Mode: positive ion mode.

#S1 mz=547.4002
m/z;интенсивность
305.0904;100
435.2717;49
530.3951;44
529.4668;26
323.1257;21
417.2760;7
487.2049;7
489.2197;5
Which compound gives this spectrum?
Tentative composition C33H55O6+. This scan alone may not settle the call. Some main peaks are unassigned, so the spectrum may be mixed. RT = 81.5 min

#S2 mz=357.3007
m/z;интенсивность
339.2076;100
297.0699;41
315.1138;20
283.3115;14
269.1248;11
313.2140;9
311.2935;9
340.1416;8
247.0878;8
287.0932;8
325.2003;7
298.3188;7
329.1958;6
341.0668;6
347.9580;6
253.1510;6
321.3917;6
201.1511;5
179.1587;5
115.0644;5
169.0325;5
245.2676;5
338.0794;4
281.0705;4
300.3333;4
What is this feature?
Tentative composition C21H41O4+. This scan alone may not settle the call. RT = 81.5 min

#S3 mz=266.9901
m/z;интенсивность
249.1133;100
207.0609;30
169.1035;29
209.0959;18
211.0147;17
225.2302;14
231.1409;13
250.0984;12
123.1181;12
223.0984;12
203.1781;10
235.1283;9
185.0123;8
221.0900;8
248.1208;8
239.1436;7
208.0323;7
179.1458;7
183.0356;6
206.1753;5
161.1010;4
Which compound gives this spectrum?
Likely inorganic or metal-containing ion. This scan alone may not settle the call. RT = 81.5 min

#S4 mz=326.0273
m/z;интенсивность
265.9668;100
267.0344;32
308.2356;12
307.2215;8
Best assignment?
Likely inorganic or metal-containing ion. This scan alone may not settle the call. RT = 81.5 min

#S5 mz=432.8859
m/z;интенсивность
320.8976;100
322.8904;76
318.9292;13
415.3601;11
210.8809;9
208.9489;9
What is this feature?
Likely inorganic or metal-containing ion. RT = 81.7 min

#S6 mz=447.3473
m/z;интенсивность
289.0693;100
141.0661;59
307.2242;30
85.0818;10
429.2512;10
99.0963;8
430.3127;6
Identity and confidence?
Tentative composition C28H47O4+. This scan alone may not settle the call. Some main peaks are unassigned, so the spectrum may be mixed. RT = 81.8 min

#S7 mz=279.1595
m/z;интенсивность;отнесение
149.0235;100;C8H5O3+
201.0468;33;
222.9760;26;
109.1016;24;C8H13+
261.1632;22;
205.9740;22;
95.0857;21;C7H11+
219.0428;17;
261.2152;17;
218.9074;16;
123.1170;15;C9H15+
121.1016;14;C9H13+
161.1319;13;C12H17+
137.0961;12;C9H13O+
191.1055;11;
223.9769;11;
135.1162;10;C10H15+
224.9782;10;
207.9734;9;
208.9849;9;
125.0949;9;
206.9715;9;
107.0860;8;C8H11+
256.1137;8;
106.8834;7;
151.0791;7;
145.1013;6;C11H13+
102.1408;6;
149.0031;5;
What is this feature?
C16H23O4+; most likely C16H22O4 as [M+H]+. No structure assigned. Class: Benzene and substituted derivatives. RT = 81.8 min.
Candidates for C16H22O4 [M+H]+, with the chance of each: Dibutyl phthalate, CCCCOC(=O)c1ccccc1C(=O)OCCCC, p=7% | Octyl hydrogen phthalate, CCCCCCCCOC(=O)c1ccccc1C(=O)O, p=3% | not listed, p=90%

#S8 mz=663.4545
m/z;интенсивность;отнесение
495.2656;100;C30H40O4P+
551.3282;68;C34H48O4P+
607.3903;18;C38H56O4P+ (C4H8 lost)
439.2029;14;C26H32O4P+
What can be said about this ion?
Likely Tris(2,4-di-tert-butylphenyl)phosphate, CC(C)(C)c1ccc(OP(=O)(Oc2ccc(C(C)(C)C)cc2C(C)(C)C)Oc2ccc(C(C)(C)C)cc2C(C)(C)C)c(C(C)(C)C)c1 (C42H63O4P, [M+H]+). Class: Organic phosphoric acids and derivatives. RT = 81.8 min.
Candidates for C42H63O4P [M+H]+, with the chance of each: Tris(2,4-di-tert-butylphenyl)phosphate, CC(C)(C)c1ccc(OP(=O)(Oc2ccc(C(C)(C)C)cc2C(C)(C)C)Oc2ccc(C(C)(C)C)cc2C(C)(C)C)c(C(C)(C)C)c1, p=80% | tris(3,5-ditert-butylphenyl) phosphate, CC(C)(C)c1cc(OP(=O)(Oc2cc(C(C)(C)C)cc(C(C)(C)C)c2)Oc2cc(C(C)(C)C)cc(C(C)(C)C)c2)cc(C(C)(C)C)c1, p=4% | not listed, p=16%

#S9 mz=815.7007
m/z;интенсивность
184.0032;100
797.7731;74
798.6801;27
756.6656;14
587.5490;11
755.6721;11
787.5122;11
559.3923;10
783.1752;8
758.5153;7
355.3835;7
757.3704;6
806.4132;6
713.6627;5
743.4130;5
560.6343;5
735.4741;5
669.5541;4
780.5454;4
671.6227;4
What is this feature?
Tentative composition C47H96N2O6P+. This scan alone may not settle the call. RT = 82.0 min

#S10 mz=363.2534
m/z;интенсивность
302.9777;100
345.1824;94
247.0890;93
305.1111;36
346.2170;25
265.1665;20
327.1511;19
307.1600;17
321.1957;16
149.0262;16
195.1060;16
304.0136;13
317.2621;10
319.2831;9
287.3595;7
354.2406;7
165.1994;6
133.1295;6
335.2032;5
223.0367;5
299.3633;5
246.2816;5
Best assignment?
Tentative composition C22H35O4+. This scan alone may not settle the call. Some main peaks are unassigned, so the spectrum may be mixed. RT = 82.1 min

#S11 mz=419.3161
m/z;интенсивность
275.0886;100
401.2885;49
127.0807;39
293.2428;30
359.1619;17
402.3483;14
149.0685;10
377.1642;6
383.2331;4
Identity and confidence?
Tentative composition C26H43O4+. This scan alone may not settle the call. Some main peaks are unassigned, so the spectrum may be mixed. RT = 82.2 min

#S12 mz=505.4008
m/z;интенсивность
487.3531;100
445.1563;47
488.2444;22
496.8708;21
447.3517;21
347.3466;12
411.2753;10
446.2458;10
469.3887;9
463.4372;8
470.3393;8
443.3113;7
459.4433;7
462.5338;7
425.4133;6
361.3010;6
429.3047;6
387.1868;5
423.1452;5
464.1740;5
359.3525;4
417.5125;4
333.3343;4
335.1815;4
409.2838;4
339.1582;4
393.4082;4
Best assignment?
Tentative composition C30H53N2O4+. This scan alone may not settle the call. Some main peaks are unassigned, so the spectrum may be mixed. RT = 82.3 min

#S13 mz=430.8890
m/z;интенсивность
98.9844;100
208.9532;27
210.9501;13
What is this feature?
Likely inorganic or metal-containing ion. RT = 82.3 min

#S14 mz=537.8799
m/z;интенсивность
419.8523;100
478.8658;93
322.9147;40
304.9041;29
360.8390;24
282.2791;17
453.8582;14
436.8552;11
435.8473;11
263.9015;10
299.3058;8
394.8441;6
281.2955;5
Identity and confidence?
Likely inorganic or metal-containing ion. RT = 82.3 min

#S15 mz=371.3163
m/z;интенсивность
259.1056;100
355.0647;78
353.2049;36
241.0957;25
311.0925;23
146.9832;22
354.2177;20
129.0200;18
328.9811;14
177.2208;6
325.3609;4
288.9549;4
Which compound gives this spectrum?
Ion formula C22H43O4+; adduct and structure open. This scan alone may not settle the call. Some main peaks are unassigned, so the spectrum may be mixed. RT = 82.3 min

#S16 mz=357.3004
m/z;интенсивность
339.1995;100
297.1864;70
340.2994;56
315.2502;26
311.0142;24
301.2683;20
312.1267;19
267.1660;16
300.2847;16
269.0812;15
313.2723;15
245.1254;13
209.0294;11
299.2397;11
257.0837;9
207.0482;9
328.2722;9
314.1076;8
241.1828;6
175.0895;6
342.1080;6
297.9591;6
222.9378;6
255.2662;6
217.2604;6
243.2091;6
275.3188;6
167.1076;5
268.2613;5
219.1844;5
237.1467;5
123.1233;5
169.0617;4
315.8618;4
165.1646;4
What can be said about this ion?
Tentative composition C21H41O4+. This scan alone may not settle the call. RT = 82.5 min

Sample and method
Sample origin: Homo sapiens
Acquired on: LTQ Orbitrap Velos
Study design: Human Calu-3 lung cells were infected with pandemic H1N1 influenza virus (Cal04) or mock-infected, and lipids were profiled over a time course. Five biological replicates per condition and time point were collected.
Sample: method: lipidomics LC-MS/MS, positive mode, C18 column, LTQ Orbitrap Velos; strain: Calu-3; time: 12 h; material: cultured lung cells, lipid extract; extract: MPLEx chloroform/methanol, organic phase (lipids); treatment: pandemic H1N1 influenza virus (Cal04)
Dataset: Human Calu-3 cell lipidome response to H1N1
Tags: omics, lipidomics, H7N9
